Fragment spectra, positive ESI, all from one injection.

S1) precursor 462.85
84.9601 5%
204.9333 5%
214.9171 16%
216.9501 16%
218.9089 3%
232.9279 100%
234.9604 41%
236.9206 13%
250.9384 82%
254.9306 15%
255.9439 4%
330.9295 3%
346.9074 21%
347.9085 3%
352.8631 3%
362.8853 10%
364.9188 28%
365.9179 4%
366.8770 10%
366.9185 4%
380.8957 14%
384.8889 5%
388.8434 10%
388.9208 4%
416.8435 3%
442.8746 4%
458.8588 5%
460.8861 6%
Likely inorganic or metal-containing ion. Retention time: 2.4 min.

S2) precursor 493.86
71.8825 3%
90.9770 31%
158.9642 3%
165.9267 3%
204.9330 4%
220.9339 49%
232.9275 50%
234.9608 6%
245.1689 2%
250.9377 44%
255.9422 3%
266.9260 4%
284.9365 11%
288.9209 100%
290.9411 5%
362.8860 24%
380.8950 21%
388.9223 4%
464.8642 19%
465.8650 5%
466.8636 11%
Likely inorganic or metal-containing ion. Retention time: 2.5 min.

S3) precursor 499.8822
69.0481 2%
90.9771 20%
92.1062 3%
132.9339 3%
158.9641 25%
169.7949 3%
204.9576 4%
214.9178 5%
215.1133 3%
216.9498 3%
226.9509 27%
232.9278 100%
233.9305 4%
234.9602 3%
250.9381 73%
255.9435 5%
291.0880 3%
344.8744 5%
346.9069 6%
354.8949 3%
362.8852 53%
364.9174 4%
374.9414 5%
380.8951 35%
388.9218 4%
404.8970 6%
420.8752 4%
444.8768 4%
Likely inorganic or metal-containing ion. Retention time: 2.5 min.

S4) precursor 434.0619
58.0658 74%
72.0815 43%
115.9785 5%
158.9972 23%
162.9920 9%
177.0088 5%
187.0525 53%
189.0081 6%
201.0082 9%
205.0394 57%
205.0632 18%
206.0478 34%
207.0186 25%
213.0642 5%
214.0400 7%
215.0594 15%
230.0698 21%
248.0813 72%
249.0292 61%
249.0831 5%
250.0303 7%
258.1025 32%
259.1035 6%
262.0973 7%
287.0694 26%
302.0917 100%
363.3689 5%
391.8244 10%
Low-mass fragments fit 72.0815 C4H10N+, 58.0658 C3H8N+. Retention time: 2.0 min.

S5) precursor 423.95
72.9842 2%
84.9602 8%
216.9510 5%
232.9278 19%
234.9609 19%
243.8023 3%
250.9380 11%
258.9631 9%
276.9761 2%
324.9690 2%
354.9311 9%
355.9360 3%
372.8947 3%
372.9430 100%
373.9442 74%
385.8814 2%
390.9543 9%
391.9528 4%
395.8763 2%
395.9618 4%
Likely inorganic or metal-containing ion. Retention time: 2.3 min.

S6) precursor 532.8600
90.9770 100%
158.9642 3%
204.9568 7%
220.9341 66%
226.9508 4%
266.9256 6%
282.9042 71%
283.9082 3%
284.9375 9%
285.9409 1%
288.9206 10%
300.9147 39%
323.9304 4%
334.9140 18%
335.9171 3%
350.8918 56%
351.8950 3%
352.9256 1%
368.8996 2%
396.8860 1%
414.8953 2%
Likely inorganic or metal-containing ion. Retention time: 2.5 min.

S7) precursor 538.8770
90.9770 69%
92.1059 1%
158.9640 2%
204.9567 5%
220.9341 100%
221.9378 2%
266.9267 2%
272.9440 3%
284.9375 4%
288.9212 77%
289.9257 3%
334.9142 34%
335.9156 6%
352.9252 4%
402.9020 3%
Likely inorganic or metal-containing ion. Retention time: 2.5 min.

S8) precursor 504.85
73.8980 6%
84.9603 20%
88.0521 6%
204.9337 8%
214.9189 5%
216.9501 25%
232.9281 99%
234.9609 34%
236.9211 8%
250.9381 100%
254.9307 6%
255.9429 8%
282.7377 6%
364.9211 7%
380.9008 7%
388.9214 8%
Likely inorganic or metal-containing ion. Retention time: 2.4 min.

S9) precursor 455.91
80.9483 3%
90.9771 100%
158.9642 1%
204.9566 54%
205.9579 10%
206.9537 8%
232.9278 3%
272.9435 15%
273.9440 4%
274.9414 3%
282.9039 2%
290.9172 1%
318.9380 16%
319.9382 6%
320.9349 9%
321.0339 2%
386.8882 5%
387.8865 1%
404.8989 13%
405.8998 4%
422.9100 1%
Likely inorganic or metal-containing ion. Retention time: 2.5 min.

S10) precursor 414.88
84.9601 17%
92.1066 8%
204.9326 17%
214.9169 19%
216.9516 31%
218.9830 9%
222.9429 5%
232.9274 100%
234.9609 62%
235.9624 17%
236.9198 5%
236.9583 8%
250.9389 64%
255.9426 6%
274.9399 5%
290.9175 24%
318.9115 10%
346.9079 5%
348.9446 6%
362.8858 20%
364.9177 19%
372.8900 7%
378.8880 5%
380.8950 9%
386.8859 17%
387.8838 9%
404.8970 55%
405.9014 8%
Likely inorganic or metal-containing ion. Retention time: 2.4 min.

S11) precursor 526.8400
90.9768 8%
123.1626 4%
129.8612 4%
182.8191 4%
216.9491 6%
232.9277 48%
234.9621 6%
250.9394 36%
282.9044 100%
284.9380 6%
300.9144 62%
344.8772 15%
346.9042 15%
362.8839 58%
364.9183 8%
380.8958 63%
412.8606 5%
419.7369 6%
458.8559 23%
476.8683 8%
Likely inorganic or metal-containing ion. Retention time: 2.4 min.

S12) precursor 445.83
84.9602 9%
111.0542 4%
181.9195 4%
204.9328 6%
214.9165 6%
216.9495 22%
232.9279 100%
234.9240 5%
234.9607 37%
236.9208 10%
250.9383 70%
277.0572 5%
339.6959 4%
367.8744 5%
Likely inorganic or metal-containing ion. Retention time: 2.4 min.

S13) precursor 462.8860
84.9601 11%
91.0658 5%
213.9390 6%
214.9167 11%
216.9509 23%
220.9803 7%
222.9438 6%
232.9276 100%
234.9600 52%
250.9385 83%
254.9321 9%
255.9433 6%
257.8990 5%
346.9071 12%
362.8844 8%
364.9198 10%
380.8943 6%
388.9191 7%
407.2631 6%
Likely inorganic or metal-containing ion. Retention time: 2.4 min.

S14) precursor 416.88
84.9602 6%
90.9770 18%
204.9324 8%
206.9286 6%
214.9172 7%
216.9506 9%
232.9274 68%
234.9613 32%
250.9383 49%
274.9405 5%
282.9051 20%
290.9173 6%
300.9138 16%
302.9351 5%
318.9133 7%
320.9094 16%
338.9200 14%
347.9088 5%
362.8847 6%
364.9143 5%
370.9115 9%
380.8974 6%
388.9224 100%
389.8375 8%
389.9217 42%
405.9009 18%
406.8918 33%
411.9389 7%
Likely inorganic or metal-containing ion. Retention time: 2.5 min.

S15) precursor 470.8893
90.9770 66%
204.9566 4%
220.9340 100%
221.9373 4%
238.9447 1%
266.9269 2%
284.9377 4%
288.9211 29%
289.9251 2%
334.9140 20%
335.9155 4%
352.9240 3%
Likely inorganic or metal-containing ion. Retention time: 2.5 min.

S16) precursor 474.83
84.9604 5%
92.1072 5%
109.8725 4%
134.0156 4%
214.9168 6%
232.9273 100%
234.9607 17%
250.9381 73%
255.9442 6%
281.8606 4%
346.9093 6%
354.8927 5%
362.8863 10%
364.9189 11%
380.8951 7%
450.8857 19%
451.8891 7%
Likely inorganic or metal-containing ion. Retention time: 2.4 min.

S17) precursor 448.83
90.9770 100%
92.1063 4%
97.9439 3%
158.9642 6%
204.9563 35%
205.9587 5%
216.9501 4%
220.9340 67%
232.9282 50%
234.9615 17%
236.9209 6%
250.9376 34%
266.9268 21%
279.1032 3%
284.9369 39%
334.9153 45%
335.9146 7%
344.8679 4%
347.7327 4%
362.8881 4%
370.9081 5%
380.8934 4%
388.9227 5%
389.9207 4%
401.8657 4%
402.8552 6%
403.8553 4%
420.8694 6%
Likely inorganic or metal-containing ion. Retention time: 2.5 min.

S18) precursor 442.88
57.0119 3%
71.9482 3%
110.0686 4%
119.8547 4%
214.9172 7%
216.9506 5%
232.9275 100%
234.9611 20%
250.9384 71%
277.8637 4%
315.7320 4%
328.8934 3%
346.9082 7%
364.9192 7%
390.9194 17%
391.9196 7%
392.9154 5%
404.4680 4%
Likely inorganic or metal-containing ion. Retention time: 2.3 min.

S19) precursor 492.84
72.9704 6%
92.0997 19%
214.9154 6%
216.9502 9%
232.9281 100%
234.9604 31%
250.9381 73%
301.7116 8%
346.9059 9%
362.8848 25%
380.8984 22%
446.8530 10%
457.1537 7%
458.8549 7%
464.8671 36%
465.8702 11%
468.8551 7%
Likely inorganic or metal-containing ion. Retention time: 2.4 min.

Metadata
Species: Theonella swinhoei
Mass spectrometer: Q Exactive
Preparation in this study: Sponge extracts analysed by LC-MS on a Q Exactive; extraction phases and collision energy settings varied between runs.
Dataset: Theonella swinhoei (white chemotype)
